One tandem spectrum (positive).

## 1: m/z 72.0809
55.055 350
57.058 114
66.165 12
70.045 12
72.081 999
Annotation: Ion formula C4H10N+; adduct and structure open. Possibly formed in the source. Confidence 1.00. Retention 12.9 min. Collision energy 30.
Peak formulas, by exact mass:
  72.081: C4H10N+ (precursor)
  55.055: C4H7+ loss of NH3

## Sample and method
Organism or sample type: Arabidopsis thaliana
MS platform: Thermo Q Exactive HF hybrid Orbitrap
This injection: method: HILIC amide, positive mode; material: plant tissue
Study: Arabidopsis Nit1 knockout metabolomics
Repository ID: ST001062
